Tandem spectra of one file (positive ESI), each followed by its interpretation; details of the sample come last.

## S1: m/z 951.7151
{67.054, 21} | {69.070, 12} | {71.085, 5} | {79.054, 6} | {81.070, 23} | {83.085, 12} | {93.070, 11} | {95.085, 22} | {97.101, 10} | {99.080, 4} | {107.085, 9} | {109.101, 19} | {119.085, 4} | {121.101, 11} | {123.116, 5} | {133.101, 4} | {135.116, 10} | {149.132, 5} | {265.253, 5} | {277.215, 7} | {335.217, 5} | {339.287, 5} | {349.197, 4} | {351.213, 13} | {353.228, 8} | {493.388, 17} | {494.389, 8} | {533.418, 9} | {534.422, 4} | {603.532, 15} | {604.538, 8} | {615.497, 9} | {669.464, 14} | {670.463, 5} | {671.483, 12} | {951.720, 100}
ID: Low-mass fragments fit 149.132 C11H17+, 135.116 C10H15+, 133.101 C10H13+, 123.116 C9H15+, 121.101 C9H13+, 119.085 C9H11+, 109.101 C8H13+, 107.085 C8H11+, 99.080 C6H11O+, 97.101 C7H13+, 95.085 C7H11+, 93.070 C7H9+, 83.085 C6H11+, 81.070 C6H9+, 79.054 C6H7+, 71.085 C5H11+, 69.070 C5H9+, 67.054 C5H7+. No formula scored well. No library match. Observed at 10.6 min.

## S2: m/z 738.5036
{57.034, 3} | {57.070, 4} C4H9+ | {67.054, 20} C5H7+ | {69.070, 9} C5H9+ | {71.085, 3} | {79.054, 8} C6H7+ | {81.070, 29} C6H9+ | {83.085, 8} C6H11+ | {93.070, 13} C7H9+ | {95.085, 27} C7H11+ | {97.101, 3} | {98.060, 3} | {107.085, 10} C8H11+ | {109.101, 12} C8H13+ | {119.085, 6} C9H11+ | {120.966, 33} | {121.101, 6} C9H13+ | {123.116, 4} | {133.101, 2} | {149.132, 3} | {164.008, 9} C2H8NNaO4P+ | {236.148, 2} | {304.262, 58} C20H34NO+ | {305.266, 7} | {306.278, 100} C20H36NO+ | {306.312, 4} | {307.281, 12} | {313.271, 15} | {335.257, 19} C21H35O3+ | {336.259, 2} | {337.271, 20} C19H38NaO3+ | {338.278, 3} | {426.236, 7} C20H38NNaO5P+ | {433.231, 15} C19H39NaO7P+ | {597.486, 21} | {598.489, 4}
ID: A weak lead: PE 34:2, C39H74NO8P, [M+Na]+. Observed at 8.0 min.

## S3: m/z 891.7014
{67.054, 63} C5H7+ | {69.070, 37} C5H9+ | {71.085, 23} C5H11+ | {79.054, 35} C6H7+ | {81.070, 87} C6H9+ | {83.085, 32} C6H11+ | {91.054, 17} C7H7+ | {93.070, 64} C7H9+ | {95.049, 17} C6H7O+ | {95.085, 76} C7H11+ | {97.101, 21} C7H13+ | {99.080, 16} C6H11O+ | {105.070, 28} C8H9+ | {107.085, 47} C8H11+ | {109.101, 47} C8H13+ | {119.085, 22} C9H11+ | {121.101, 50} C9H13+ | {123.116, 22} C9H15+ | {131.085, 16} C10H11+ | {133.101, 25} C10H13+ | {135.116, 43} C10H15+ | {145.101, 15} C11H13+ | {147.116, 32} C11H15+ | {149.132, 30} C11H17+ | {151.111, 30} C10H15O+ | {161.132, 28} C12H17+ | {163.148, 24} C12H19+ | {179.142, 14} C12H19O+ | {243.210, 24} C18H27+ | {261.220, 46} C18H29O+ | {277.215, 100} C18H29O2+ | {573.485, 15} | {597.485, 26} | {611.464, 39} | {613.480, 40} | {891.704, 35} precursor
ID: Ion formula probably C55H96NaO7+. Another ion of the same compound would help confirm this. Observed at 10.0 min.

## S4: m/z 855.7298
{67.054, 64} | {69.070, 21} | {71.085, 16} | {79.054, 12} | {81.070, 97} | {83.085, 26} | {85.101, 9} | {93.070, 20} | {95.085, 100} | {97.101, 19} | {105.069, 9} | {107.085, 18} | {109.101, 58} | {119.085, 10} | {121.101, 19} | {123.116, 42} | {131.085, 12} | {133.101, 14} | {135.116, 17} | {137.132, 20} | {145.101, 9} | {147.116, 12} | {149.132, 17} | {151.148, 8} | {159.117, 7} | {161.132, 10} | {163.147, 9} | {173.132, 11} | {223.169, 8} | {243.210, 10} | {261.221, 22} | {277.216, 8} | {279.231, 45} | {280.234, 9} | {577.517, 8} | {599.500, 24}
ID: Ion formula probably C53H98NaO6+. Observed at 10.8 min.

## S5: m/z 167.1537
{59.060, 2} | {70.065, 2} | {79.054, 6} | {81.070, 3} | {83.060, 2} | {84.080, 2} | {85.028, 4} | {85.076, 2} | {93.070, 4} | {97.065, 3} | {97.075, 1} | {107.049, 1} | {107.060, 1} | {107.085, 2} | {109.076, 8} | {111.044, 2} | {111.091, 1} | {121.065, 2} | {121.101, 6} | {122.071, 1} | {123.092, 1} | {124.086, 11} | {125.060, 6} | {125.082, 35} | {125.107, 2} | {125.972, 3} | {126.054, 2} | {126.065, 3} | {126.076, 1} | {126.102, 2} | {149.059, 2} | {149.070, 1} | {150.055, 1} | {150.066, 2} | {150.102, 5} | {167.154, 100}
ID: Ion formula probably C10H19N2+. This spectrum alone may not be enough to confirm it. Observed at 10.0 min.

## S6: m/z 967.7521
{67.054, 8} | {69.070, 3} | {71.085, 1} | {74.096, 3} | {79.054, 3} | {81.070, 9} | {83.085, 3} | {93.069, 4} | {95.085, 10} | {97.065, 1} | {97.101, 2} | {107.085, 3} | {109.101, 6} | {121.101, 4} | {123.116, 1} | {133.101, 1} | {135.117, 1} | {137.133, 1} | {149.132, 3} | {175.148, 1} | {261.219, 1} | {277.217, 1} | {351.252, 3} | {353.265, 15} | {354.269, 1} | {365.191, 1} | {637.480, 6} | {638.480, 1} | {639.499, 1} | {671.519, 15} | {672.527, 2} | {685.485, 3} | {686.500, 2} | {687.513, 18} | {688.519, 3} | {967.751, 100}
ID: Low-mass fragments fit 149.132 C11H17+, 135.117 C10H15+, 133.101 C10H13+, 121.101 C9H13+, 109.101 C8H13+, 107.085 C8H11+, 97.101 C7H13+, 95.085 C7H11+, 93.069 C7H9+, 83.085 C6H11+, 81.070 C6H9+, 79.054 C6H7+, 74.096 C4H12N+, 71.085 C5H11+, 69.070 C5H9+, 67.054 C5H7+. No formula scored well. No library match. Observed at 11.5 min.

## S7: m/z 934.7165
{67.054, 13} C5H7+ | {69.070, 4} C5H9+ | {71.086, 2} C5H11+ | {74.096, 2} | {79.054, 5} C6H7+ | {81.070, 18} C6H9+ | {83.085, 2} C6H11+ | {91.054, 3} C7H7+ | {93.070, 7} C7H9+ | {95.085, 16} C7H11+ | {97.101, 2} C7H13+ | {107.085, 5} C8H11+ | {109.101, 6} C8H13+ | {119.085, 2} C9H11+ | {121.101, 5} C9H13+ | {123.116, 3} C9H15+ | {131.085, 2} C10H11+ | {135.116, 3} C10H15+ | {147.117, 2} C11H15+ | {149.132, 2} C11H17+ | {163.038, 8} C9H7O3+ | {184.073, 4} C9H12O4+• | {261.222, 1} | {301.214, 5} | {313.273, 2} C19H37O3+ | {319.224, 10} | {333.203, 3} | {335.219, 7} C20H31O4+ | {337.275, 2} | {637.477, 31} | {638.482, 16} C33H68NO10+ | {653.471, 27} | {654.476, 13} | {655.485, 3} | {729.050, 1} | {934.715, 100} precursor
ID: Ion formula probably C51H100NO13+. Observed at 8.6 min.

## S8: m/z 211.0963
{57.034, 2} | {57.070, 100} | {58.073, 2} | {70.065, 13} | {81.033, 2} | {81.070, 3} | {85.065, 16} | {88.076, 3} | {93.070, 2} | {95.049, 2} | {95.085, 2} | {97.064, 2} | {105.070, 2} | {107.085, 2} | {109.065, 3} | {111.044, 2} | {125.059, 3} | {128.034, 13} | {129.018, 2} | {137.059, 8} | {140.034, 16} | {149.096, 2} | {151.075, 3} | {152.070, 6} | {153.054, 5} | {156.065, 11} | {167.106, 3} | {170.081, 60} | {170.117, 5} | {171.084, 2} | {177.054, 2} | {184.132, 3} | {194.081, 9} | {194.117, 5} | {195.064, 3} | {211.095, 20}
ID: Low-mass fragments fit 170.081 C8H12NO3+, 156.065 C7H10NO3+, 153.054 C8H9O3+, 152.070 C8H10NO2+, 140.034 C6H6NO3+, 85.065 C5H9O+, 70.065 C4H8N+, 57.070 C4H9+. No formula scored well. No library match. Observed at 8.3 min.

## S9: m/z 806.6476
{67.054, 18} C5H7+ | {69.070, 11} C5H9+ | {71.073, 4} | {79.054, 5} C6H7+ | {81.070, 24} C6H9+ | {83.085, 13} C6H11+ | {86.096, 44} | {87.099, 4} | {93.070, 8} C7H9+ | {95.085, 20} C7H11+ | {97.101, 18} C7H13+ | {107.085, 8} C8H11+ | {109.101, 12} C8H13+ | {121.101, 7} C9H13+ | {123.116, 5} C9H15+ | {125.096, 18} C8H13O+ | {135.117, 5} C10H15+ | {146.981, 100} | {147.985, 4} | {149.132, 4} | {188.008, 6} | {189.112, 14} C9H17O4+ | {227.127, 36} C12H19O4+ | {265.253, 3} | {489.355, 3} | {507.365, 13} C30H51O6+ | {509.382, 16} C30H53O6+ | {510.383, 3} | {601.515, 13} | {602.520, 4} | {622.486, 5} | {623.495, 31} | {624.501, 7} | {747.488, 20} | {748.491, 5} | {771.610, 4} C48H83O7+ loss of H2O + NH3
ID: Ion formula probably C48H88NO8+. This spectrum alone may not be enough to confirm it. Observed at 9.4 min.

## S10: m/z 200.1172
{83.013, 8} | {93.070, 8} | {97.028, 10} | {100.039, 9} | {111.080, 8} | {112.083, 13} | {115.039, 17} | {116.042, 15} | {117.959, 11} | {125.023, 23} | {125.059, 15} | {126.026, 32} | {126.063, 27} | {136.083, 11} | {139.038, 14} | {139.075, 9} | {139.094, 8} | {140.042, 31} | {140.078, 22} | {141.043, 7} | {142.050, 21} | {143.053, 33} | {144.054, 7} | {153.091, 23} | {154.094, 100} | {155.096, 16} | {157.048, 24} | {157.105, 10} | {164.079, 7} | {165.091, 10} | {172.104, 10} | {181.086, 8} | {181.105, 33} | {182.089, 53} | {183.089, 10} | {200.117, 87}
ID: Low-mass fragments fit 142.050 C6H8NO3+, 93.070 C7H9+. No formula scored well. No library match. Observed at 8.0 min.

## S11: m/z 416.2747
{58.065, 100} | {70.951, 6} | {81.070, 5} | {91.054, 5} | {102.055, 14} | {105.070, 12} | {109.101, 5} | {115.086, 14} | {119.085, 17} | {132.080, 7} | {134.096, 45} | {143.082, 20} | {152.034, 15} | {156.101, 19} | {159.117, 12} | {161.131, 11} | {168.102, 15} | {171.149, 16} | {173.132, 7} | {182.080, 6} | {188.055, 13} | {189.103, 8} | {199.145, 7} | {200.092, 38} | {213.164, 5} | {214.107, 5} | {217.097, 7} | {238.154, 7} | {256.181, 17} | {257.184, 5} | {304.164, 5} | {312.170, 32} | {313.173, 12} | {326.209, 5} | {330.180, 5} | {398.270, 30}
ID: Low-mass fragments fit 173.132 C13H17+, 171.149 C9H19N2O+, 161.131 C12H17+, 159.117 C12H15+, 156.101 C8H14NO2+, 134.096 C9H12N+, 132.080 C9H10N+, 119.085 C9H11+, 115.086 C5H11N2O+, 105.070 C8H9+, 102.055 C4H8NO2+, 81.070 C6H9+, 58.065 C3H8N+. Formula candidates: C18H43NO7P+ 0.09. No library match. Observed at 7.1 min.

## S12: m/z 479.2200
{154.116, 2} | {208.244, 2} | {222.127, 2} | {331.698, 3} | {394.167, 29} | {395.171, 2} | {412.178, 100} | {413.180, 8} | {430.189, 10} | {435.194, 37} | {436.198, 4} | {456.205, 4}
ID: Formula candidates: C24H35N2O6S+ 0.17. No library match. Observed at 7.5 min.

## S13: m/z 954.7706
{67.054, 34} C5H7+ | {69.070, 24} C5H9+ | {71.085, 12} C5H11+ | {79.054, 24} C6H7+ | {81.070, 51} C6H9+ | {83.085, 21} C6H11+ | {91.054, 15} C7H7+ | {93.070, 33} C7H9+ | {95.085, 44} C7H11+ | {97.101, 12} C7H13+ | {105.069, 16} C8H9+ | {107.085, 27} C8H11+ | {109.101, 27} C8H13+ | {119.085, 12} C9H11+ | {121.101, 23} C9H13+ | {123.116, 13} C9H15+ | {133.101, 18} C10H13+ | {135.116, 24} C10H15+ | {147.116, 14} C11H15+ | {149.132, 18} C11H17+ | {151.111, 23} C10H15O+ | {161.132, 16} C12H17+ | {163.147, 13} C12H19+ | {179.142, 18} C12H19O+ | {241.194, 11} C18H25+ | {261.220, 20} C18H29O+ | {277.215, 100} C18H29O2+ | {282.278, 14} C18H36NO+ | {306.278, 33} C20H36NO+ | {337.273, 15} C21H37O3+ | {551.502, 12} | {597.487, 30} C39H65O4+ | {611.464, 37} C37H64NaO5+ | {613.479, 57} | {671.480, 13} | {673.495, 14}
ID: Ion formula probably C57H105NNaO8+. Another ion of the same compound would help confirm this. Observed at 10.0 min.

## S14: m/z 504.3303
{67.054, 10} C5H7+ | {69.070, 3} | {74.097, 8} C4H12N+ | {81.070, 11} C6H9+ | {83.085, 3} | {103.911, 2} | {107.085, 3} | {109.065, 4} | {123.117, 3} | {137.059, 9} C8H9O2+ | {153.090, 3} | {154.049, 35} C7H8NO3+ | {157.101, 3} | {165.127, 3} | {168.064, 2} | {176.874, 2} | {184.811, 2} | {198.112, 17} C10H16NO3+ | {210.112, 30} C11H16NO3+ | {224.129, 2} | {236.128, 22} C13H18NO3+ | {294.207, 4} | {307.226, 14} C19H31O3+ loss of C10H15NO3 | {320.221, 100} C19H30NO3+ loss of C10H16O3 | {321.224, 10} | {382.771, 3} | {403.452, 3} | {492.957, 2}
ID: Ion C29H46NO6+, likely [M+H]+ of C29H45NO6; structure open. Observed at 10.0 min.

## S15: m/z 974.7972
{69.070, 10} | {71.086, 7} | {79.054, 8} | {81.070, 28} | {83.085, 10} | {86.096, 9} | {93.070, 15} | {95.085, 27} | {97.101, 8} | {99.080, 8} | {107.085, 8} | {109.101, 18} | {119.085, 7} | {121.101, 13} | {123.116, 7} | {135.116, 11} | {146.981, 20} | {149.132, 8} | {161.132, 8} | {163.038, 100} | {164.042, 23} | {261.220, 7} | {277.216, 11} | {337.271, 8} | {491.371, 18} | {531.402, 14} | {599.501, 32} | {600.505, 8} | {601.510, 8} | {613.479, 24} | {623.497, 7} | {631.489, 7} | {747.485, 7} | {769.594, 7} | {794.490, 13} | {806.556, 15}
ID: Low-mass fragments fit 161.132 C12H17+, 149.132 C11H17+, 135.116 C10H15+, 123.116 C9H15+, 121.101 C9H13+, 119.085 C9H11+, 109.101 C8H13+, 107.085 C8H11+, 99.080 C6H11O+, 97.101 C7H13+, 95.085 C7H11+, 93.070 C7H9+, 86.096 C5H12N+, 83.085 C6H11+, 81.070 C6H9+, 79.054 C6H7+, 71.086 C5H11+, 69.070 C5H9+. No formula scored well. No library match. Observed at 9.3 min.

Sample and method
MS platform: Q Exactive
Study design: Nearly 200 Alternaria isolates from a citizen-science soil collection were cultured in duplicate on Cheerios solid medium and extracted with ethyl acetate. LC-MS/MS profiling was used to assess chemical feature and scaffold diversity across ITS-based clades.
Extract: ethyl acetate
Time: 3 weeks
Run type: medium control
Material: fungal culture extract
Method: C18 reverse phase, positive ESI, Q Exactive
Data set: Chemical and Genetic Fungal Diversity
Tags: LCMS, ALTERNARIA
Repository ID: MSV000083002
